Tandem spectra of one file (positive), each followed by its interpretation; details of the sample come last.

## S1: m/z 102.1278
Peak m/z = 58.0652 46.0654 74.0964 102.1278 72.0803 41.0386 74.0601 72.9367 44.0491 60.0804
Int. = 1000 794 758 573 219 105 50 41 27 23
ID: [M+H]+ of C6H15N, probably Triethylamine, CCN(CC)CC. Class: Organonitrogen compounds.
Chance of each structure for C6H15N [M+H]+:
- Triethylamine, CCN(CC)CC 80%
- something else 20%
Peak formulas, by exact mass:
- m/z 102.1278 C6H16N+ (precursor)
- m/z 74.0964 C4H12N+
- m/z 72.0803 C4H10N+
- m/z 58.0652 C3H8N+
- m/z 46.0654 C2H8N+
- m/z 41.0386 C3H5+

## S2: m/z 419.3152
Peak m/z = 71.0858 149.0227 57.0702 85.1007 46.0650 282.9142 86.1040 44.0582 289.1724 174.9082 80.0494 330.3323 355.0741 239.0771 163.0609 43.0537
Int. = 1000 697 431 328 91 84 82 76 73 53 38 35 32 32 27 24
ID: Tentative formulas, best first: C26H43O4+ 0.76. Top candidate: [M+H]+ of C26H42O4. Assuming C26H43O4+: peaks explained: 149.0227 C8H5O3+, 85.1007 C6H13+, 71.0858 C5H11+, 57.0702 C4H9+. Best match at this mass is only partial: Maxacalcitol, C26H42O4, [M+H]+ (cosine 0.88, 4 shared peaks).

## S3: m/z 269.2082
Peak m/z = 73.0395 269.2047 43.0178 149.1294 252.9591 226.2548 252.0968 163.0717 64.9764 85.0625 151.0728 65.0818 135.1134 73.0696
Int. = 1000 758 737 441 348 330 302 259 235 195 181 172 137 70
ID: By mass alone: 43.0178 C2H3O+.

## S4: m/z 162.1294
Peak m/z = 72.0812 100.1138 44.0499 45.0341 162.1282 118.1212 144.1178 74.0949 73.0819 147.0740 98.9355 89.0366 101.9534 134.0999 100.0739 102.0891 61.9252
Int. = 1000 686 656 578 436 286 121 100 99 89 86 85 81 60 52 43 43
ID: Mass differences fit H2O to 144.1178. By mass alone: 44.0499 C2H6N+.

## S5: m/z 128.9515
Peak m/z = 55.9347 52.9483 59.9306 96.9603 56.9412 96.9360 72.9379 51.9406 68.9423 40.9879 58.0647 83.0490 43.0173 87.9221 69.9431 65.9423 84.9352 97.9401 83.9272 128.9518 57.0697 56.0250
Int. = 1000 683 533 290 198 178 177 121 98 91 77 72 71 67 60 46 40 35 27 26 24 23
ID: Reads as inorganic or metal-containing ion.

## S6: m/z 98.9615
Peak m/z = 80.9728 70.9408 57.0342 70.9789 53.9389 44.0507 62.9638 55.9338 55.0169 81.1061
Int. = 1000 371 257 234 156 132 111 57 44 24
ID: Reads as inorganic or metal-containing ion.

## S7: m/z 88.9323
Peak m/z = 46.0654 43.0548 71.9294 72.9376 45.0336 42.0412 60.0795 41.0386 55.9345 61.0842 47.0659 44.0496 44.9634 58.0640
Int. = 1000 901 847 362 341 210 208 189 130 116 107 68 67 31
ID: Probably not a sample metabolite as such: iron adduct ion, FeHO2+.

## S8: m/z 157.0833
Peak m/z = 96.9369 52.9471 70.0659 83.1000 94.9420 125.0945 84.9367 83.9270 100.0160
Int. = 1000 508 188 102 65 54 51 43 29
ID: Reads as inorganic or metal-containing ion.

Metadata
Source: Homo sapiens
Mass spectrometer: 6545 Q-TOF LC/MS
Title: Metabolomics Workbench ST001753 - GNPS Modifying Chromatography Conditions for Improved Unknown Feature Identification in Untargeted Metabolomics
